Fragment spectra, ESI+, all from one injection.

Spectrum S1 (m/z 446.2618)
strong (>30%): 173.1287 [C8H17N2O2+] 201.1240 [C9H17N2O3+]
medium (5-30%): 86.0959 [C5H12N+] 143.1190 171.1146 173.0947 174.1325 183.1134 [C9H15N2O2+] 183.1500 [C10H19N2O+] 187.1100 217.0827 [C8H13N2O5+] 229.1188 [C10H17N2O4+] 229.1558 [C11H21N2O3+] 272.1598 [C12H22N3O4+]
weak (<5%): 84.0435 102.0543 110.0718 116.0686 128.1068 [C7H14NO+] 129.0681 129.1030 [C6H13N2O+] 133.0602 136.0733 147.1129 153.0916 157.1331 159.0921 170.0930 173.0730 186.1219 197.1270 199.1788 202.1255 209.0571 211.1075 276.1540 [C11H22N3O5+]
Ion C19H36N5O7+, likely [M+H]+ of C19H35N5O7; structure open. It comes off at 3.5 min.

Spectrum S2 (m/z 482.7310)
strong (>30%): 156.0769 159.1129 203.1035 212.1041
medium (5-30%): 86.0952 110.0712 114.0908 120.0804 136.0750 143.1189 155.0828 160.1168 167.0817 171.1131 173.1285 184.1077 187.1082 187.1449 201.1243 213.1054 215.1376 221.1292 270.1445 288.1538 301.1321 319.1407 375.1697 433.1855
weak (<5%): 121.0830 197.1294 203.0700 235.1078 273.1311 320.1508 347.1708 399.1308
Small ions: 143.1189 C7H15N2O+, 120.0804 C8H10N+. No formula scored well. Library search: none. It comes off at 3.8 min.

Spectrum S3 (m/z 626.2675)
strong (>30%): 201.1246 [C9H17N2O3+] 217.0827 [C8H13N2O5+] 229.1190 [C10H17N2O4+] 623.0319
medium (5-30%): 136.0754 [C8H10NO+] 165.0537 [C9H9O3+] 171.0769 [C7H11N2O3+] 182.0814 [C9H12NO3+] 183.1145 189.0882 202.1266 230.1215 284.1611 [C13H22N3O4+] 297.1094 [C13H17N2O6+] 312.1576 330.1664 [C14H24N3O6+] 398.1582 541.0107 624.0330
weak (<5%): 141.1031 145.0971 184.0974 199.0702 237.0850 251.1030 [C12H15N2O4+] 298.1110 331.1674 355.1981 380.1461 399.1556 427.1793 445.1902 540.0009 559.0179 608.2547 622.0232
Tentatively CC(C)CC(NC(=O)C(N)CC(=O)O)C(=O)NC(C(=O)NC(CC(=O)O)C(=O)NC(Cc1ccc(O)cc1)C(=O)O)C(C)O or a related isomer (C27H39N5O12, [M+H]+). Class: Polypeptides. It comes off at 3.7 min.
Candidates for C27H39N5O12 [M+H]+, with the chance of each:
- CC(C)CC(NC(=O)C(N)CC(=O)O)C(=O)NC(C(=O)NC(CC(=O)O)C(=O)NC(Cc1ccc(O)cc1)C(=O)O)C(C)O, p=0.56
- other, p=0.44

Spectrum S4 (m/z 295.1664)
strong (>30%): 86.0957 [C5H12N+] 110.0706 136.0621 164.0939 [C9H12N2O+•]
medium (5-30%): 84.0442 [C4H6NO+] 119.0514 120.0797 129.1013 [C6H13N2O+] 161.0966 [C11H13O+] 165.0538 [C9H9O3+] 165.0950 166.0971 167.0971 193.1111 195.0900 [C10H13NO3+•] 221.1062 260.1127
weak (<5%): 87.1023 93.0444 111.0698 123.0441 145.0302 147.0440 148.0868 156.0743 166.0616 182.0806 [C9H12NO3+] 239.1100 246.1018 264.1145 276.1611 282.1174
Composition C15H23N2O4+; not identified further. Class: Carboxylic acids and derivatives. A better scan would help confirm this. It comes off at 3.2 min.

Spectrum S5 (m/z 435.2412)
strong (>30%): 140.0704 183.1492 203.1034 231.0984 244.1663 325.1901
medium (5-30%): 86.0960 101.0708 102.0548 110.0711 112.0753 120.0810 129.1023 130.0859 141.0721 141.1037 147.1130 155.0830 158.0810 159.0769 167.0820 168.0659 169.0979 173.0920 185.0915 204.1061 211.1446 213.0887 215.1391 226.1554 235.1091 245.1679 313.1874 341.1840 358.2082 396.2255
Reads as magnesium adduct ion (MgC15H38N3O8Na+). It comes off at 3.3 min.

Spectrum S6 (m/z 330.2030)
strong (>30%): 229.1554 [C11H21N2O3+]
medium (5-30%): 84.0443 [C4H6NO+] 86.0949 110.0700 127.0871 [C6H11N2O+] 152.0666 [C3H10N3O4+] 153.1010 155.0813 [C7H11N2O2+] 171.1138 [C8H15N2O2+] 183.1516 187.1078 [C8H15N2O3+] 199.1109 [C14H15O+] 215.1026 [C9H15N2O4+] 217.1189 [C9H17N2O4+] 230.1580
weak (<5%): 102.0538 156.0759 169.0977 [C8H13N2O2+] 198.0738 233.1140
Ion C15H28N3O5+, likely [M+H]+ of C15H27N3O5; structure open. It comes off at 3.2 min.
Candidates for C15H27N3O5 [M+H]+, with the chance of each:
- Thr-Pro-Ile, CCC(C)C(NC(=O)C1CCCN1C(=O)C(N)C(C)O)C(=O)O, p=0.30
- Thr-Pro-Leu, CC(C)CC(NC(=O)C1CCCN1C(=O)C(N)C(C)O)C(=O)O, p=0.06
- other, p=0.64

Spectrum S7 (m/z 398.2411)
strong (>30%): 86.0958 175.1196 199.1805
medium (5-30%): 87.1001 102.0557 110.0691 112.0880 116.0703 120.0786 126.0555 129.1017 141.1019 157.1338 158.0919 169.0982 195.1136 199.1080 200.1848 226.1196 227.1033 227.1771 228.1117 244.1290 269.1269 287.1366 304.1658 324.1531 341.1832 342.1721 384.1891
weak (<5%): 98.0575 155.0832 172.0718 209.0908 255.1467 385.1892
Small ions: 158.0919 C6H12N3O2+, 157.1338 C8H17N2O+, 126.0555 C6H8NO2+, 116.0703 C5H10NO2+, 102.0557 C4H8NO2+, 86.0958 C5H12N+. Tentative formulas, best first: C18H32N5O5+ (82% of fragment height). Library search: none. It comes off at 3.5 min.

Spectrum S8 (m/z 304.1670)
strong (>30%): 146.0602 [C9H8NO+] 188.0712 [C11H10NO2+]
medium (5-30%): 130.0639 132.0798 [C9H10N+] 144.0817 [C10H10N+] 147.0622 159.0929 170.0607 [C11H8NO+] 189.0733 205.0973 [C11H13N2O2+]
weak (<5%): 86.0945 110.0706 116.0683 118.0651 [C8H8N+] 120.0834 129.1041 145.0809 160.0962 178.1358 187.1102
Tentatively Val-trp, CC(C)C(N)C(=O)NC(Cc1c[nH]c2ccccc12)C(=O)O or a related isomer (C16H21N3O3, [M+H]+). Class: Carboxylic acids and derivatives. It comes off at 3.7 min.
Candidates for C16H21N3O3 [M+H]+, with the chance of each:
- Val-trp, CC(C)C(N)C(=O)NC(Cc1c[nH]c2ccccc12)C(=O)O, p=0.63
- 2-(2-aminopentanoylamino)-3-(1H-indol-3-yl)propanoic acid, CCCC(N)C(=O)NC(Cc1c[nH]c2ccccc12)C(=O)O, p=0.07
- tryptophylvaline, CC(C)C(NC(=O)C(N)Cc1c[nH]c2ccccc12)C(=O)O, p=0.04
- other, p=0.26

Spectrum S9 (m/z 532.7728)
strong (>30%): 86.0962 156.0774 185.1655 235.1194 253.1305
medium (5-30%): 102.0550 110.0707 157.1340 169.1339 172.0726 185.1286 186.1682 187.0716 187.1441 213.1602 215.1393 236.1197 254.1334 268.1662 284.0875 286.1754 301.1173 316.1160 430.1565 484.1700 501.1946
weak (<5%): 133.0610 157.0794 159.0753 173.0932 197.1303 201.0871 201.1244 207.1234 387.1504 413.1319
Small ions: 169.1339 C9H17N2O+, 157.1340 C8H17N2O+, 110.0707 C5H8N3+, 102.0550 C4H8NO2+, 86.0962 C5H12N+. No formula scored well. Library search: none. It comes off at 3.5 min.

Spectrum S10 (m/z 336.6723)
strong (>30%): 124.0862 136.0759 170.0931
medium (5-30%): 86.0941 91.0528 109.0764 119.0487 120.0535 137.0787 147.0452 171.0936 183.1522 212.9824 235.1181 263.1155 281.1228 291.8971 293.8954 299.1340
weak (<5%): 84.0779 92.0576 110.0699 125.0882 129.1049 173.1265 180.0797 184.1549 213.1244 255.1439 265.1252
Small ions: 124.0862 C6H10N3+, 109.0764 C6H9N2+. No formula scored well. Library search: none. It comes off at 3.4 min.

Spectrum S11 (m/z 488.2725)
strong (>30%): 143.1180 [C7H15N2O+] 201.1237 [C9H17N2O3+] 229.1197 [C10H17N2O4+] 286.1406 [C12H20N3O5+]
medium (5-30%): 86.0962 [C5H12N+] 102.0541 [C4H8NO2+] 120.0802 [C8H10N+] 144.1213 169.0616 [C7H9N2O3+] 171.1131 [C8H15N2O2+] 185.0928 [C8H13N2O3+] 187.0721 [C7H11N2O4+] 187.1096 202.1262 203.1400 [C9H19N2O3+] 215.1380 229.1549 [C11H21N2O3+] 230.1234 244.1312 244.1649 [C11H22N3O3+] 254.1502 [C12H20N3O3+] 282.1444 [C13H20N3O4+] 287.1452 300.1564 [C13H22N3O5+] 371.2300 [C17H31N4O5+] 372.2330
weak (<5%): 129.1014 [C6H13N2O+] 159.0801 172.1163 173.0546 183.1136 [C9H15N2O2+] 188.0739 255.1451 260.1627 272.1651 399.2199
Best ion formula, uncertain: C21H38N5O8+. Another ion of the same compound would help confirm this. It comes off at 3.4 min.

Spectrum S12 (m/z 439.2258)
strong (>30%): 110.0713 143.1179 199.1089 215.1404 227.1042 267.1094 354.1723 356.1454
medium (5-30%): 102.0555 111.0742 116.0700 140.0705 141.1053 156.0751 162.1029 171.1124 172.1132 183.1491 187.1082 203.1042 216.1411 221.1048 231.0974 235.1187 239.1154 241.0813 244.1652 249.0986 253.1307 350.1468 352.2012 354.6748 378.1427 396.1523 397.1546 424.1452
Small ions: 116.0700 C5H10NO2+, 102.0555 C4H8NO2+. No formula scored well. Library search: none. It comes off at 3.3 min.

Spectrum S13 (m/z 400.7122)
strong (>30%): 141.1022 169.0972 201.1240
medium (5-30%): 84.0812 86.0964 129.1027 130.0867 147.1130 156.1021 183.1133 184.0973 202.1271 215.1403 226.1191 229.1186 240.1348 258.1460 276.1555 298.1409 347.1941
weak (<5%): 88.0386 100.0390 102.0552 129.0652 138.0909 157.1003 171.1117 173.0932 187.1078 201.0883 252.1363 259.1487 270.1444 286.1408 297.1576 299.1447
Small ions: 156.1021 C8H14NO2+, 130.0867 C6H12NO2+, 129.1027 C6H13N2O+, 86.0964 C5H12N+, 84.0812 C5H10N+. No formula scored well. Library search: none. It comes off at 3.2 min.

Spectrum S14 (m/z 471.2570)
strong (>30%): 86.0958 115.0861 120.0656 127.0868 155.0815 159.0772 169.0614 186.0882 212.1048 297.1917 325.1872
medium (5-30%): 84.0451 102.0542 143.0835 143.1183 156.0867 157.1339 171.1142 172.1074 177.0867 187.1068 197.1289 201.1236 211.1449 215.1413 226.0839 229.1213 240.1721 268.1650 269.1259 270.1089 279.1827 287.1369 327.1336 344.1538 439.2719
Small ions: 172.1074 C7H14N3O2+, 157.1339 C8H17N2O+, 143.1183 C7H15N2O+, 127.0868 C6H11N2O+, 120.0656 C4H10NO3+, 115.0861 C5H11N2O+, 102.0542 C4H8NO2+, 86.0958 C5H12N+, 84.0451 C4H6NO+. No formula scored well. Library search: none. It comes off at 3.7 min.

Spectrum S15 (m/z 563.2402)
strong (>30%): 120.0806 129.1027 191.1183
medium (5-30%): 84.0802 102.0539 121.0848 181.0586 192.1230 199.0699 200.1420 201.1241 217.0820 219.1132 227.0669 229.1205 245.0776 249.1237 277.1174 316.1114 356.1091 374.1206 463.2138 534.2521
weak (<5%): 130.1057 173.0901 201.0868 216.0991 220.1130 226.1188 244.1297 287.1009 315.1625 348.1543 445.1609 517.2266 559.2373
Small ions: 129.1027 C6H13N2O+, 120.0806 C8H10N+, 84.0802 C5H10N+. No formula scored well. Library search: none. It comes off at 3.2 min.

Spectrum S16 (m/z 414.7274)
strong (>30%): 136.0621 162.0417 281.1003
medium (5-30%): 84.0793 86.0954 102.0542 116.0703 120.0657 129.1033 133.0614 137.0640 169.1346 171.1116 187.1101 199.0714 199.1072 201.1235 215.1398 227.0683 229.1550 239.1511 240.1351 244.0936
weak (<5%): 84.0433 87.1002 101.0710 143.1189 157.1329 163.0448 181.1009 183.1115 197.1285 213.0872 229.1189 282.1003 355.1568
Small ions: 169.1346 C9H17N2O+, 129.1033 C6H13N2O+, 120.0657 C4H10NO3+, 116.0703 C5H10NO2+, 102.0542 C4H8NO2+, 86.0954 C5H12N+. No formula scored well. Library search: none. It comes off at 3.4 min.

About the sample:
Source: Kyphosus vaigiensis
Instrument: maXis
Preparation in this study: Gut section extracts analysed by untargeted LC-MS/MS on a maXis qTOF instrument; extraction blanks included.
Material: gut (foregut or midgut)
Setting: farmed
Treatment: Sargassum diet
Title: Kyphosid gut samples from Kona monodiet trials Feb 2020
